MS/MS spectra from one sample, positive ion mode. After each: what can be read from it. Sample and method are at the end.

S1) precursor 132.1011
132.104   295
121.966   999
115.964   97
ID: Ion formula C6H14NO2+; adduct and structure open. A better scan would help confirm this. Some main peaks are unassigned, so the spectrum may be mixed. It comes off at 8.2 min.

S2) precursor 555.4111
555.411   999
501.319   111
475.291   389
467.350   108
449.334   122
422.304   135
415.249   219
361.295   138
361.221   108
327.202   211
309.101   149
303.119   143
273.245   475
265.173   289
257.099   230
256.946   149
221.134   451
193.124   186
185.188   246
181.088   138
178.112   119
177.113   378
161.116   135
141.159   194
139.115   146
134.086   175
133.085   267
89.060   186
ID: Tentative composition C28H59O10+. A better scan would help confirm this. It comes off at 5.8 min.

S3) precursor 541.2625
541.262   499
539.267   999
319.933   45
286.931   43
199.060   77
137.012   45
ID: Tentative composition C22H46KO12+. This ion alone may not settle the call. Some main peaks are unassigned, so the spectrum may be mixed. It comes off at 2.8 min.

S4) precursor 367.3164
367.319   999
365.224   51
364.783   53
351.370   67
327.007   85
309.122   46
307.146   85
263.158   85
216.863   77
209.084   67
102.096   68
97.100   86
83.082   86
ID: Tentative composition C21H44NaO3+. This ion alone may not settle the call. It comes off at 8.2 min.

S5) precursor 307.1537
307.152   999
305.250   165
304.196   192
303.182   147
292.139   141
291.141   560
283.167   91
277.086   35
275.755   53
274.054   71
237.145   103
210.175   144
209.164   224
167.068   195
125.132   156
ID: Tentative composition C15H24NaO5+. A better scan would help confirm this. It comes off at 3.2 min.

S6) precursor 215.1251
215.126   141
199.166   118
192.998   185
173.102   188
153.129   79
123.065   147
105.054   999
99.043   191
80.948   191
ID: Low-mass fragments fit 105.054 C4H9O3+. No confident formula. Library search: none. It comes off at 4.7 min.

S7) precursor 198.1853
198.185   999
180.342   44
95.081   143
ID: Ion formula C12H24NO+; adduct and structure open. A better scan would help confirm this. It comes off at 5.2 min.

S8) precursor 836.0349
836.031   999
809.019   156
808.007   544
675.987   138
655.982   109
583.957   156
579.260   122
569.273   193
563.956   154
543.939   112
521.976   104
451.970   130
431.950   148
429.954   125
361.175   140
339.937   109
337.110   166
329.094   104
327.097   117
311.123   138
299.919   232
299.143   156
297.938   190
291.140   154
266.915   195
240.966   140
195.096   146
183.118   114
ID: Losses from the precursor: HCN to 809.019, C2H4 to 808.007. No confident formula. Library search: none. It comes off at 5.3 min.

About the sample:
Organism: Homo sapiens
Instrument: maXis
Preparation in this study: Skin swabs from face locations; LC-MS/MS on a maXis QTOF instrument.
Treatment: Colgate facial cleanser
Material: facial skin swab
Time: day 14, 0 hours after use
Project: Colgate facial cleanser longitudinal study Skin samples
